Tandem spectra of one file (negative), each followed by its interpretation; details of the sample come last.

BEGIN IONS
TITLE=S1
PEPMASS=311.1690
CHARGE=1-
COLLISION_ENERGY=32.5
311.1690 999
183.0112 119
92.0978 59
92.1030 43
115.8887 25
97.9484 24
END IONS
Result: Tentatively C11-LAS, CCCCCCC(CCCC)c1ccc(S(=O)(=O)O)cc1 or a related isomer (C17H28O3S, [M-H]-). tR 1.8 min.

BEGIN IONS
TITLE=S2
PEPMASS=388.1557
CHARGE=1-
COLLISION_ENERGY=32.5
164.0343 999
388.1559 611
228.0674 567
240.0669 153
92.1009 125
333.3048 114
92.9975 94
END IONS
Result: Tentative composition C24H22NO4-. This scan alone may not settle the call. Confidence 0.88. tR 1.9 min.
Assigned peaks: 164.0343 = C8H6NO3- | 240.0669 = C14H10NO3- | 388.1559 = C24H22NO4- precursor

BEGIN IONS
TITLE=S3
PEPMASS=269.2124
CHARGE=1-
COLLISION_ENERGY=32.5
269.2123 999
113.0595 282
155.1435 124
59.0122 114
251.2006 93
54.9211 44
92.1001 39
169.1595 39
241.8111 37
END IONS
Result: The ion is C16H29O3-. tR 1.9 min.

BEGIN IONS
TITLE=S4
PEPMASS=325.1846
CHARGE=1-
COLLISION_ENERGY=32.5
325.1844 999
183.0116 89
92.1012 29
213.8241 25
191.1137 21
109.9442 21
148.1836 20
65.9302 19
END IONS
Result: The ion is C18H29O3S-. This scan alone may not settle the call. tR 1.9 min.

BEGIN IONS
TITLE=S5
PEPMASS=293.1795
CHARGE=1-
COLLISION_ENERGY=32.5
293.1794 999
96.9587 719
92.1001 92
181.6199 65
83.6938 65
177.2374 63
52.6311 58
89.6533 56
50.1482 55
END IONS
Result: Ion C14H29O4S-, likely [M-H]- of C14H30O4S; structure open. tR 1.9 min.

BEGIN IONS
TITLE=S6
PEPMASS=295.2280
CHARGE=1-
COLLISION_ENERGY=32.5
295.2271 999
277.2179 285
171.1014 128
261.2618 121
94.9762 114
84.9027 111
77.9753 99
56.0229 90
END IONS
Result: The ion is C18H31O3-. tR 2.0 min.

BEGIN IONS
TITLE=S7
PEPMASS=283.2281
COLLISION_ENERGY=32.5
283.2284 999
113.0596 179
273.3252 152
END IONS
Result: Tentative composition C17H31O3-. This scan alone may not settle the call. Confidence 0.88. The spectrum may be mixed. tR 2.1 min.
Ranked candidates for C17H32O3 [M-H]-: 4-hydroxy-5-tridecyloxolan-2-one, CCCCCCCCCCCCCC1OC(=O)CC1O 0.06 | Avocadyne, C#CCCCCCCCCCCCC(O)CC(O)CO 0.03 | heptadeca-6,16-diene-1,2,4-triol, C=CCCCCCCCCC=CCC(O)CC(O)CO 0.03 | none of these 0.88
Assigned peaks: 113.0596 = C6H9O2- | 283.2284 = C17H31O3- precursor

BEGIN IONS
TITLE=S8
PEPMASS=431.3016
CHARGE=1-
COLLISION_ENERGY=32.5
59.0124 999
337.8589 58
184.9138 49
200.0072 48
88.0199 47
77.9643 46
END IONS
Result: Tentative composition C23H43O7-. tR 2.1 min.

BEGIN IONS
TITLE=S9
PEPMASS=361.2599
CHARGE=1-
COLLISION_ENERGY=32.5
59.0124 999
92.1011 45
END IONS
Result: Tentative composition C19H37O6-. tR 2.3 min.

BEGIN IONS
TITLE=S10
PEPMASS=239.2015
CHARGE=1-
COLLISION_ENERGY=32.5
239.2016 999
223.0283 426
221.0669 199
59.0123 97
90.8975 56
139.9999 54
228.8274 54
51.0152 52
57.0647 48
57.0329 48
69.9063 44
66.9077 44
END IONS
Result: Tentative composition C15H27O2-. tR 2.3 min.

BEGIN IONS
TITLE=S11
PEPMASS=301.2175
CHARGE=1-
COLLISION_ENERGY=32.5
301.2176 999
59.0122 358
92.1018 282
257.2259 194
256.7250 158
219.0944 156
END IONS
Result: Ion C20H29O2-, likely [M-H]- of C20H30O2; structure open. tR 2.3 min.

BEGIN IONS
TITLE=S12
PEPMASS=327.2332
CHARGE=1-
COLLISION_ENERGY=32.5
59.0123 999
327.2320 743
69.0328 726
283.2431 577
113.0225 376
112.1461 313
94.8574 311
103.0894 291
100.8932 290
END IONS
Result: The ion is C22H31O2-. Much of the strong signal is not assigned to this ion. tR 2.4 min.

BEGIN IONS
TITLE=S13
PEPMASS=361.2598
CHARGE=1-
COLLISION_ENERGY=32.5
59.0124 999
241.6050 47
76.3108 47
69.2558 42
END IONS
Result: Tentative composition C19H37O6-. This scan alone may not settle the call. tR 2.4 min.

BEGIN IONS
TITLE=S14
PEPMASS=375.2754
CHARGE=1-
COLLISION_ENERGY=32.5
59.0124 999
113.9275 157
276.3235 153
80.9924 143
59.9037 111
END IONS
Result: Tentative composition C20H39O6-. tR 2.4 min.

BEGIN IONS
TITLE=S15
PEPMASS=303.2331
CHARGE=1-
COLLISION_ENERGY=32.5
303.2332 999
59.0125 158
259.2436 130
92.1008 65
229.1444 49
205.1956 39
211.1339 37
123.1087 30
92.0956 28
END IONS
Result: The ion is C20H31O2-. This scan alone may not settle the call. tR 2.5 min.

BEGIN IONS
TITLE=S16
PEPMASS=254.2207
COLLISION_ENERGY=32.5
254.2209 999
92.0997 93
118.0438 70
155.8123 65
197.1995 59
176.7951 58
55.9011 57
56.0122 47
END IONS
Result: Tentative composition C16H29O2-. What was isolated is the M+1 isotope of that ion. tR 2.5 min.

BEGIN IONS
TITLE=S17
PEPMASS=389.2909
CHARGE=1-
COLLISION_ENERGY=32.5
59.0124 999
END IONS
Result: Tentative composition C21H41O6-. This scan alone may not settle the call. tR 2.5 min.

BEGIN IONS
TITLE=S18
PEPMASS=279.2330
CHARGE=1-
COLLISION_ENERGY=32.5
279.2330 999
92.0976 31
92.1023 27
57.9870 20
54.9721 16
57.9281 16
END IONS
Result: Tentative composition C18H31O2-. tR 2.5 min.

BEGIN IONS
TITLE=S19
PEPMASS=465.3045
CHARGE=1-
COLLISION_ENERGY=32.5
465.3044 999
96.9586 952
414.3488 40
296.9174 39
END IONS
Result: The ion is C27H45O4S-. tR 2.5 min.

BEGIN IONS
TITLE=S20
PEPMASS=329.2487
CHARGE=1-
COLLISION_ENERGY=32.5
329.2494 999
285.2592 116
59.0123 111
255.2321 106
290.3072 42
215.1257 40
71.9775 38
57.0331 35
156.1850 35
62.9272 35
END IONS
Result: Tentative composition C22H33O2-. tR 2.5 min.

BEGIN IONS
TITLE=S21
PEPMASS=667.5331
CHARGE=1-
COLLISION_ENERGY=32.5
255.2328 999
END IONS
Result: Candidate ion formulas, none certain: C43H71O5- 0.15. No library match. tR 2.5 min.

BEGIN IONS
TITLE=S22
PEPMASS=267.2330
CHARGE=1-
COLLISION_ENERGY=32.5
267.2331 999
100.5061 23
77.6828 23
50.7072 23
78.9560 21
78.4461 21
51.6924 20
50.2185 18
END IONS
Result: Tentative composition C17H31O2-. This scan alone may not settle the call. tR 2.5 min.

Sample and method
Sample origin: Homo sapiens
Instrument: Thermo Q Exactive Orbitrap
Extract: methanol
Material: melanoma cells
Strain: A375
Method: negative ion mode, C18 reversed phase
Sample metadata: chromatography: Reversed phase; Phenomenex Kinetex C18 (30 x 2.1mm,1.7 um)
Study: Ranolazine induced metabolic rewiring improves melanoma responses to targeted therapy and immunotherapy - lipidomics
